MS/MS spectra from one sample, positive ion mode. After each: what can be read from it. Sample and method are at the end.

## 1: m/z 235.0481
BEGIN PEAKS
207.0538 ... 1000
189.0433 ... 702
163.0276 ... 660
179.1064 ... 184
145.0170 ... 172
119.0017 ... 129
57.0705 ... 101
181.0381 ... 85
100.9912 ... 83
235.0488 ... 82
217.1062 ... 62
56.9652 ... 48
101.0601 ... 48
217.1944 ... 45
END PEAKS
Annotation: Likely metal adduct ion. Estimated probability 0.55. Observed at 139 s.

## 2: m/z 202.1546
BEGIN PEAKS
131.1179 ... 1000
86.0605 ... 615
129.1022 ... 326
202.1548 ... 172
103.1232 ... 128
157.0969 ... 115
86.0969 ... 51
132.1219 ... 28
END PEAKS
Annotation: C9H20N3O2+; most likely C9H19N3O2 as [M+H]+. No structure assigned. Estimated probability 0.75. Observed at 140 s.
Annotated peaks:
  86.0605 C4H8NO+
  86.0969 C5H12N+
  103.1232 C5H15N2+ (loss of C4H5NO2)
  129.1022 C6H13N2O+ (loss of C3H7NO)
  131.1179 C6H15N2O+ (loss of C3H5NO)
  157.0969 C7H13N2O2+ (loss of C2H7N)
  202.1548 C9H20N3O2+ (precursor)
Chance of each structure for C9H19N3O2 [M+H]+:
  N-[3-(dimethylamino)propyl]-N-(ethylcarbamoyl)formamide, CCNC(=O)N(C=O)CCCN(C)C, p=0.25
  other, p=0.75

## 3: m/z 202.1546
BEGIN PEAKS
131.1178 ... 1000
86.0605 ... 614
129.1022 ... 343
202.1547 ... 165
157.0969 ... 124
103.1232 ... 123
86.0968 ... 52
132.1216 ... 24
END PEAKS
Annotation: C9H20N3O2+; most likely C9H19N3O2 as [M+H]+. No structure assigned. Estimated probability 0.75. Observed at 141 s.
Annotated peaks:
  86.0605 C4H8NO+
  86.0968 C5H12N+
  103.1232 C5H15N2+ (loss of C4H5NO2)
  129.1022 C6H13N2O+ (loss of C3H7NO)
  131.1178 C6H15N2O+ (loss of C3H5NO)
  157.0969 C7H13N2O2+ (loss of C2H7N)
  202.1547 C9H20N3O2+ (precursor)
Chance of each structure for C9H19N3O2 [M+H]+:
  N-[3-(dimethylamino)propyl]-N-(ethylcarbamoyl)formamide, CCNC(=O)N(C=O)CCCN(C)C, p=0.25
  other, p=0.75

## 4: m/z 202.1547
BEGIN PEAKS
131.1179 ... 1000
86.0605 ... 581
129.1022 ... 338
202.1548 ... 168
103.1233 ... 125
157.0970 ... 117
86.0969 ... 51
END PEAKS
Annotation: C9H20N3O2+; most likely C9H19N3O2 as [M+H]+. No structure assigned. Estimated probability 0.75. Observed at 142 s.
Annotated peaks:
  86.0605 C4H8NO+
  86.0969 C5H12N+
  103.1233 C5H15N2+ (loss of C4H5NO2)
  129.1022 C6H13N2O+ (loss of C3H7NO)
  131.1179 C6H15N2O+ (loss of C3H5NO)
  157.0970 C7H13N2O2+ (loss of C2H7N)
  202.1548 C9H20N3O2+ (precursor)
Chance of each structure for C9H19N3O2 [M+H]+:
  N-[3-(dimethylamino)propyl]-N-(ethylcarbamoyl)formamide, CCNC(=O)N(C=O)CCCN(C)C, p=0.25
  other, p=0.75

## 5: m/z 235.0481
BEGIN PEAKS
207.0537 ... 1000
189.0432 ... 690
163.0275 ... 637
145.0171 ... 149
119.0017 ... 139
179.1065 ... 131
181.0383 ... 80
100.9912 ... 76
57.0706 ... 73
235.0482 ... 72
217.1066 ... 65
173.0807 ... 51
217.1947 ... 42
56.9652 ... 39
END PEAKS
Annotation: Likely metal adduct ion. Estimated probability 0.90. Observed at 143 s.

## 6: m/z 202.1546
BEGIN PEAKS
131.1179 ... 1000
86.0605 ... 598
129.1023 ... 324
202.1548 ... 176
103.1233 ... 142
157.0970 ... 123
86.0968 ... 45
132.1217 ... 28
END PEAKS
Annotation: C9H20N3O2+; most likely C9H19N3O2 as [M+H]+. No structure assigned. Estimated probability 0.75. Observed at 144 s.
Annotated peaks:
  86.0605 C4H8NO+
  86.0968 C5H12N+
  103.1233 C5H15N2+ (loss of C4H5NO2)
  129.1023 C6H13N2O+ (loss of C3H7NO)
  131.1179 C6H15N2O+ (loss of C3H5NO)
  157.0970 C7H13N2O2+ (loss of C2H7N)
  202.1548 C9H20N3O2+ (precursor)
Chance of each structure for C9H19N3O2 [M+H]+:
  N-[3-(dimethylamino)propyl]-N-(ethylcarbamoyl)formamide, CCNC(=O)N(C=O)CCCN(C)C, p=0.25
  other, p=0.75

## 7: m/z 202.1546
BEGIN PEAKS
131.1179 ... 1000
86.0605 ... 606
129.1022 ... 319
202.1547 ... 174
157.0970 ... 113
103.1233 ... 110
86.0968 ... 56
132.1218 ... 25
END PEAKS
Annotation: C9H20N3O2+; most likely C9H19N3O2 as [M+H]+. No structure assigned. Estimated probability 0.75. Observed at 145 s.
Annotated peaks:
  86.0605 C4H8NO+
  86.0968 C5H12N+
  103.1233 C5H15N2+ (loss of C4H5NO2)
  129.1022 C6H13N2O+ (loss of C3H7NO)
  131.1179 C6H15N2O+ (loss of C3H5NO)
  157.0970 C7H13N2O2+ (loss of C2H7N)
  202.1547 C9H20N3O2+ (precursor)
Chance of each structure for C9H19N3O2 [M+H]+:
  N-[3-(dimethylamino)propyl]-N-(ethylcarbamoyl)formamide, CCNC(=O)N(C=O)CCCN(C)C, p=0.25
  other, p=0.75

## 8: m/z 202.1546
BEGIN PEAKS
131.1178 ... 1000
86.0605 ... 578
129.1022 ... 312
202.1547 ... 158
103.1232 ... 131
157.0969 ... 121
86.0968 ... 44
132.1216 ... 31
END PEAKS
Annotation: C9H20N3O2+; most likely C9H19N3O2 as [M+H]+. No structure assigned. Estimated probability 0.75. Observed at 146 s.
Annotated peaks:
  86.0605 C4H8NO+
  86.0968 C5H12N+
  103.1232 C5H15N2+ (loss of C4H5NO2)
  129.1022 C6H13N2O+ (loss of C3H7NO)
  131.1178 C6H15N2O+ (loss of C3H5NO)
  157.0969 C7H13N2O2+ (loss of C2H7N)
  202.1547 C9H20N3O2+ (precursor)
Chance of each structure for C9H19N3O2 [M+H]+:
  N-[3-(dimethylamino)propyl]-N-(ethylcarbamoyl)formamide, CCNC(=O)N(C=O)CCCN(C)C, p=0.25
  other, p=0.75

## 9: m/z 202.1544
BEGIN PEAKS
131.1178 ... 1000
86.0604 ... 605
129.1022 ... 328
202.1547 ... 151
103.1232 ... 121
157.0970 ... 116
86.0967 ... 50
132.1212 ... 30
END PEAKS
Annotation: C9H20N3O2+; most likely C9H19N3O2 as [M+H]+. No structure assigned. Estimated probability 0.75. Observed at 147 s.
Annotated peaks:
  86.0604 C4H8NO+
  86.0967 C5H12N+
  103.1232 C5H15N2+ (loss of C4H5NO2)
  129.1022 C6H13N2O+ (loss of C3H7NO)
  131.1178 C6H15N2O+ (loss of C3H5NO)
  157.0970 C7H13N2O2+ (loss of C2H7N)
  202.1547 C9H20N3O2+ (precursor)
Chance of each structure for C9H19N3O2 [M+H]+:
  N-[3-(dimethylamino)propyl]-N-(ethylcarbamoyl)formamide, CCNC(=O)N(C=O)CCCN(C)C, p=0.25
  other, p=0.75

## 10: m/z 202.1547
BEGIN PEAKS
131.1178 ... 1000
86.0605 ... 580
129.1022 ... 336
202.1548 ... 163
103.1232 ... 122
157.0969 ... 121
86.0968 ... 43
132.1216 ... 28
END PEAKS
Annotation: C9H20N3O2+; most likely C9H19N3O2 as [M+H]+. No structure assigned. Estimated probability 0.75. Observed at 148 s.
Annotated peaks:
  86.0605 C4H8NO+
  86.0968 C5H12N+
  103.1232 C5H15N2+ (loss of C4H5NO2)
  129.1022 C6H13N2O+ (loss of C3H7NO)
  131.1178 C6H15N2O+ (loss of C3H5NO)
  157.0969 C7H13N2O2+ (loss of C2H7N)
  202.1548 C9H20N3O2+ (precursor)
Chance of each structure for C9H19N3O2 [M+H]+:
  N-[3-(dimethylamino)propyl]-N-(ethylcarbamoyl)formamide, CCNC(=O)N(C=O)CCCN(C)C, p=0.25
  other, p=0.75

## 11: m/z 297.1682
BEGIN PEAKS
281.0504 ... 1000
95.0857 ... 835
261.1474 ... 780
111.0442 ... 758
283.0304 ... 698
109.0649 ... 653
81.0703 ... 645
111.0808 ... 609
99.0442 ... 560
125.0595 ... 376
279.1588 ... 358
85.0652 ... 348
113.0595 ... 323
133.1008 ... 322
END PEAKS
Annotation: Ion formula probably C16H25O5+. Estimated probability 0.80. Observed at 149 s.
Annotated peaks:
  81.0703 C6H9+
  85.0652 C5H9O+
  95.0857 C7H11+
  99.0442 C5H7O2+
  109.0649 C7H9O+
  111.0442 C6H7O2+
  111.0808 C7H11O+
  113.0595 C6H9O2+
  125.0595 C7H9O2+
  133.1008 C10H13+
  279.1588 C16H23O4+ (loss of H2O)
Chance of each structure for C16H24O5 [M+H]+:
  Talaperoxide A, CC(=O)OC1CCC23CC1OOC2(C)C(=O)CCC3(C)C, p=0.14
  other, p=0.86

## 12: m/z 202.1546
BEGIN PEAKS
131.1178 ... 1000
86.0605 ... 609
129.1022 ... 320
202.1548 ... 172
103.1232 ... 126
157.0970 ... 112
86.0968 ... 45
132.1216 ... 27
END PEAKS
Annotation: C9H20N3O2+; most likely C9H19N3O2 as [M+H]+. No structure assigned. Estimated probability 0.75. Observed at 150 s.
Annotated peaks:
  86.0605 C4H8NO+
  86.0968 C5H12N+
  103.1232 C5H15N2+ (loss of C4H5NO2)
  129.1022 C6H13N2O+ (loss of C3H7NO)
  131.1178 C6H15N2O+ (loss of C3H5NO)
  157.0970 C7H13N2O2+ (loss of C2H7N)
  202.1548 C9H20N3O2+ (precursor)
Chance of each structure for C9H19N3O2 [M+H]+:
  N-[3-(dimethylamino)propyl]-N-(ethylcarbamoyl)formamide, CCNC(=O)N(C=O)CCCN(C)C, p=0.25
  other, p=0.75

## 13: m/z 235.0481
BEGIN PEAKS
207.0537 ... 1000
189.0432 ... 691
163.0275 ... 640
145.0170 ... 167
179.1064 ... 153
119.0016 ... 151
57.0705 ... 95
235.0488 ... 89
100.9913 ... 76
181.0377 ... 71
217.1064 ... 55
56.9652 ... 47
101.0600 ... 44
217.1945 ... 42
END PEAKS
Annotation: Likely metal adduct ion. Estimated probability 0.90. Observed at 151 s.

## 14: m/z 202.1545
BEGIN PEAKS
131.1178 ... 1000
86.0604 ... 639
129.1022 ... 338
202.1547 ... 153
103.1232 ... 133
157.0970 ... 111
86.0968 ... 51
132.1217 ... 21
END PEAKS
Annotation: C9H20N3O2+; most likely C9H19N3O2 as [M+H]+. No structure assigned. Estimated probability 0.75. Observed at 151 s.
Annotated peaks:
  86.0604 C4H8NO+
  86.0968 C5H12N+
  103.1232 C5H15N2+ (loss of C4H5NO2)
  129.1022 C6H13N2O+ (loss of C3H7NO)
  131.1178 C6H15N2O+ (loss of C3H5NO)
  157.0970 C7H13N2O2+ (loss of C2H7N)
  202.1547 C9H20N3O2+ (precursor)
Chance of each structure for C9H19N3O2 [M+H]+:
  N-[3-(dimethylamino)propyl]-N-(ethylcarbamoyl)formamide, CCNC(=O)N(C=O)CCCN(C)C, p=0.25
  other, p=0.75

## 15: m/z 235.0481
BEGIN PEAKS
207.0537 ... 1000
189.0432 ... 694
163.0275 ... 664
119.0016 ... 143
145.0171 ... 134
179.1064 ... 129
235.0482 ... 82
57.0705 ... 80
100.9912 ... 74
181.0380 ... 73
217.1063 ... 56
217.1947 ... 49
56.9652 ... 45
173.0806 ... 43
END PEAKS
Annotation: Likely metal adduct ion. Estimated probability 0.90. Observed at 152 s.

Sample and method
Source given for the study: environmental samples
Study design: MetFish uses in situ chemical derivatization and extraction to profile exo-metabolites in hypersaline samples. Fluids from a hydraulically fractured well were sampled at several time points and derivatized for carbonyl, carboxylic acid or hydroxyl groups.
Method: carboxylic derivatization
Project: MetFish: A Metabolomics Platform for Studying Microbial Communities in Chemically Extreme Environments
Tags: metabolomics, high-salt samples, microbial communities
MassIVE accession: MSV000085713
